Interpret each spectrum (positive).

{"Id": "S1", "ParentMz": 395.2912, "mzs": [359.2681, 342.2430, 215.1073, 377.2774, 173.0937, 271.1716, 201.0910, 147.0803, 175.0732, 243.1736, 149.0560, 120.0826, 129.0696, 121.0839, 169.1000, 225.1655, 147.1186, 151.0761, 145.0641, 253.1616, 360.2556, 121.1001, 93.0708, 378.2823, 166.0852, 212.0874, 163.0742, 185.0919, 123.0811, 179.0681, 194.1139, 107.0479, 393.2208, 147.0438, 201.1324, 119.0856], "intensities": [100, 91, 72, 58, 49, 48, 44, 43, 36, 36, 35, 35, 34, 34, 34, 33, 33, 32, 32, 32, 31, 28, 28, 26, 26, 25, 24, 23, 23, 22, 21, 20, 20, 20, 20, 20], "label": ["C22H35N2O2+ (loss of 2 H2O)", "C22H32NO2+ (loss of 2 H2O + NH3)", "C14H15O2+", "C22H37N2O3+ (loss of H2O)", "C7H13N2O3+", "", "C13H13O2+", "C10H11O+", "C6H11N2O4+", "", "C4H9N2O4+", "", "C10H9+", "", "C13H13+", "", "", "C9H11O2+", "C10H9O+", "", "C22H34NO3+ (loss of H2O + NH3)", "C9H13+", "C7H9+", "", "C9H12NO2+", "", "C10H11O2+", "C8H13N2O3+", "C8H11O+", "", "", "C7H7O+", "", "C9H7O2+", "", "C9H11+"]}
Assignment: Ion formula probably C22H39N2O4+. A better scan would help confirm this. tR 3.8 min.

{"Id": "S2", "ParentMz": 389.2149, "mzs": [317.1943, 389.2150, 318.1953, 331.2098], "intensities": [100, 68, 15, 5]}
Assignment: Likely formula C17H34O8 ([M+Na]+, ion C17H34NaO8+). A better scan would help confirm this. tR 4.0 min.
Candidates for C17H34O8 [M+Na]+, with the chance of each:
  CCCCOCCOCCOCCOCCOCCOCCC(=O)O, p=0.23
  other, p=0.77

{"Id": "S3", "ParentMz": 411.1919, "mzs": [177.0554, 145.0290, 147.0445, 178.0579, 119.0495, 146.0323, 235.1445, 218.1160, 117.0333, 185.1335, 149.0596, 271.1689, 89.0377, 409.2182, 409.2607, 124.0801], "intensities": [100, 57, 47, 18, 10, 9, 9, 8, 8, 6, 6, 6, 5, 5, 4, 4], "label": ["C10H9O3+", "C9H5O2+", "C9H7O2+", "", "C8H7O+", "", "C13H19N2O2+", "C13H16NO2+", "C8H5O+", "C14H17+", "C9H9O2+", "C18H23O2+", "C7H5+", "", "", ""]}
Assignment: Tentatively COc1cc(C=CC(=O)NCCCCNC(=O)C=Cc2ccc(O)cc2)ccc1O (C23H26N2O5, [M+H]+). tR 4.1 min.
Candidates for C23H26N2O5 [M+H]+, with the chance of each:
  COc1cc(C=CC(=O)NCCCCNC(=O)C=Cc2ccc(O)cc2)ccc1O, p=0.70
  Coumaroyl feruloylputrescine, COc1cc(C=CC(=O)N(CCCCN)C(=O)C=Cc2ccc(O)cc2)ccc1O, p=0.04
  other, p=0.26

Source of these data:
Sample origin: Mus musculus
Instrument: maXis
Method: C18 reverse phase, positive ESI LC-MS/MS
Material: feces
Time: day of treatment: d3
Treatment: pHMO in drinking water
Treatment stage: Treatment
